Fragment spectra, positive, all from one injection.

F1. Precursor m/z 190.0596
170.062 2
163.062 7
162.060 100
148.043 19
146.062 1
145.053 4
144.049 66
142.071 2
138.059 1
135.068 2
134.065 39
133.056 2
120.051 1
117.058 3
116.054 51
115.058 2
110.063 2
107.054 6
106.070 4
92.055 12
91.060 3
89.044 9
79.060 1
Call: Probably not a sample metabolite as such: aluminium adduct ion, AlC10H11O2+. Retention 2.8 min.

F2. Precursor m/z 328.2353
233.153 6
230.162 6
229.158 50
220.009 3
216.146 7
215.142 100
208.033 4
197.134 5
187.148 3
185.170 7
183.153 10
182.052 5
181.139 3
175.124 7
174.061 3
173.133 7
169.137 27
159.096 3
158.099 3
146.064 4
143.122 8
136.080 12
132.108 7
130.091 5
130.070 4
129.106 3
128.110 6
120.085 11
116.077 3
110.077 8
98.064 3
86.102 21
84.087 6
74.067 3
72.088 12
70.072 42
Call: Ion formula probably C14H34NO7+. This spectrum alone may not be enough to confirm it. Some main peaks are unassigned, so the spectrum may be mixed. Retention 3.2 min.

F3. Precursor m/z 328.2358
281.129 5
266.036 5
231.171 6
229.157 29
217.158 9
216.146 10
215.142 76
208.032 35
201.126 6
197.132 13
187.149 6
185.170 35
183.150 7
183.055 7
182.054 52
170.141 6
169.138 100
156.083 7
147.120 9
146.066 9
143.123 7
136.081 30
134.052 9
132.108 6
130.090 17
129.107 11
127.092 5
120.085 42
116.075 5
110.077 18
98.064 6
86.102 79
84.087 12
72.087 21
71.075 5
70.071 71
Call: Ion formula probably C14H34NO7+. This spectrum alone may not be enough to confirm it. Some main peaks are unassigned, so the spectrum may be mixed. Retention 3.2 min.

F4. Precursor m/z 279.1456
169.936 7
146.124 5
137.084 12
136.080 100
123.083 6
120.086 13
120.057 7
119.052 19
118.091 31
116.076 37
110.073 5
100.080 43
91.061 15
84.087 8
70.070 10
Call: Ion formula probably C12H23O7+. This spectrum alone may not be enough to confirm it. Some main peaks are unassigned, so the spectrum may be mixed. Retention 2.2 min.

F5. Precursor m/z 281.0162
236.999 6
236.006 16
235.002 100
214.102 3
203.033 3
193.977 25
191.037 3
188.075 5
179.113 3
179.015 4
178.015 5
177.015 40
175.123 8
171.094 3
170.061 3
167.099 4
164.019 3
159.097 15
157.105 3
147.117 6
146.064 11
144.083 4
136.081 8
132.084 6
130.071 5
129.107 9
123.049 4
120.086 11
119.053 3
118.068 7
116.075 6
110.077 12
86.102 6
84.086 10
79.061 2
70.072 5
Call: No annotation. Retention 3.1 min.

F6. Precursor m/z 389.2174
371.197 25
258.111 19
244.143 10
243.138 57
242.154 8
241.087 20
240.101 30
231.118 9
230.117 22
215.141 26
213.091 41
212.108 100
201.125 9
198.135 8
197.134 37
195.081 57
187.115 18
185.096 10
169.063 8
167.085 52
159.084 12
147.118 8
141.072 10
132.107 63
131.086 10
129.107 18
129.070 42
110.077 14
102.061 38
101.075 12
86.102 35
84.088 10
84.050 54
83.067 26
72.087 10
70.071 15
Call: Fragments with one fitting formula: 147.118 C11H15+, 141.072 C11H9+, 131.086 C10H11+. Retention 2.5 min.

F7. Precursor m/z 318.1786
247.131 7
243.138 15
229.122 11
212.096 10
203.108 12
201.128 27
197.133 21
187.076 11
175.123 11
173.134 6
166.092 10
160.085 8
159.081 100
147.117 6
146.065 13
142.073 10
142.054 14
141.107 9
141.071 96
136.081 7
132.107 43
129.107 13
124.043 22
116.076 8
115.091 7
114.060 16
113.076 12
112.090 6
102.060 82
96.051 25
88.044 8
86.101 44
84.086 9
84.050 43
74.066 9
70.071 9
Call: Unassigned. Retention 2.3 min.

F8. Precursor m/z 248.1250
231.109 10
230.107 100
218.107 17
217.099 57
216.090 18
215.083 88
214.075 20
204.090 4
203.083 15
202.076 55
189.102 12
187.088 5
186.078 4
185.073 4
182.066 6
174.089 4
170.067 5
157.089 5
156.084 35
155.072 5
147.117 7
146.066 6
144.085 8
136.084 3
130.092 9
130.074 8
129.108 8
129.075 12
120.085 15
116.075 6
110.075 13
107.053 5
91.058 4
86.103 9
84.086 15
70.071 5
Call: Likely metal adduct ion. Retention 2.7 min.

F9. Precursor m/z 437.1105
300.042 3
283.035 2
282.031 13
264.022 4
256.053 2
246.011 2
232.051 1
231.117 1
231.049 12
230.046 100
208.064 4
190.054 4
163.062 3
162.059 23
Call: Unassigned. Retention 2.9 min.

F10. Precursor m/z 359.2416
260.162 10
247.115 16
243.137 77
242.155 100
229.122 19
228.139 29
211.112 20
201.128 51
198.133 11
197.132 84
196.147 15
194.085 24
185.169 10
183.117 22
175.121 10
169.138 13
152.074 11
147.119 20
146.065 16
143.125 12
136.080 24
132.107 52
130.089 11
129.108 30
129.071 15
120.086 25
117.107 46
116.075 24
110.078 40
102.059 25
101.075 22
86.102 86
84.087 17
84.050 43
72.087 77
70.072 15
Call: Fragments with one fitting formula: 129.071 C10H9+. Retention 3.2 min.

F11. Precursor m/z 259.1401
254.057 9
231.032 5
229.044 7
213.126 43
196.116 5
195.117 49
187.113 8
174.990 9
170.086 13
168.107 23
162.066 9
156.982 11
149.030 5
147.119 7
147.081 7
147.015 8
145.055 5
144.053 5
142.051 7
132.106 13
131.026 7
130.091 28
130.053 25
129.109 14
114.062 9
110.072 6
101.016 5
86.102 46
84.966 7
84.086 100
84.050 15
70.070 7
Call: Fragments with one fitting formula: 142.051 C6H8NO3+. Retention 0.5 min.

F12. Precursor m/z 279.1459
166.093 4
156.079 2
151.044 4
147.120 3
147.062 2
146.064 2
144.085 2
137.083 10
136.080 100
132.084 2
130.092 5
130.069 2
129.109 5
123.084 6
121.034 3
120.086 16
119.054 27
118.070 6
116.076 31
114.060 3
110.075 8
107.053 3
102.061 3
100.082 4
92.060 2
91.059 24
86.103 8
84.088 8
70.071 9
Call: Ion formula probably C12H23O7+. This spectrum alone may not be enough to confirm it. Some main peaks are unassigned, so the spectrum may be mixed. Retention 2.4 min.

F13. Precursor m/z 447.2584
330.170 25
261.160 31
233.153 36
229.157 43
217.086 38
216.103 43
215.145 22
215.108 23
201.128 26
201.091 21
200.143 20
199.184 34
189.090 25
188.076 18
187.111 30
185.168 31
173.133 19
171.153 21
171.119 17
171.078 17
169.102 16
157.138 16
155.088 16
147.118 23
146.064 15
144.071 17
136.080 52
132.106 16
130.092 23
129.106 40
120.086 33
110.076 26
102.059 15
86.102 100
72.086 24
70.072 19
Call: Fragments with one fitting formula: 169.102 C13H13+, 147.118 C11H15+. Retention 3.0 min.

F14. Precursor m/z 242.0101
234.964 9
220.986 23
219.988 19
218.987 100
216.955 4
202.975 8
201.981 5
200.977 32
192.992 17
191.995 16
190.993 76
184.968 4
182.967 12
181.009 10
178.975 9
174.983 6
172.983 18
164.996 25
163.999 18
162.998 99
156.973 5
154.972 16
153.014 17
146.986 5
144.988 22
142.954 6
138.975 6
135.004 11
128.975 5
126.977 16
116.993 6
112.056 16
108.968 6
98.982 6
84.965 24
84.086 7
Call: Likely inorganic or metal-containing ion. Retention 0.3 min.

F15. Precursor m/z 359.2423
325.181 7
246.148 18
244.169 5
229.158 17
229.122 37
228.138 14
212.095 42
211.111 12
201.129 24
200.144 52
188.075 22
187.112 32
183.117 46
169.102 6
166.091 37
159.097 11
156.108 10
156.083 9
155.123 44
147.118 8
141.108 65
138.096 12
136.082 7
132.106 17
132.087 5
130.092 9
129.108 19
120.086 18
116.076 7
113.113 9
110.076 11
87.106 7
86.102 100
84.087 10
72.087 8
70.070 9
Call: Fragments with one fitting formula: 156.083 C11H10N+, 147.118 C11H15+. Retention 3.4 min.

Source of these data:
Sample origin: Mus musculus
Acquired on: impact
Material: feces
Infection phase: post
Treatment: uninfected control
Extract: 50% methanol
Health: healthy
Time: day 35 post-infection
Method: LC-MS C18 positive ESI, maXis Impact
Latitude and longitude as deposited: 32.84 N, 117.26 W
MassIVE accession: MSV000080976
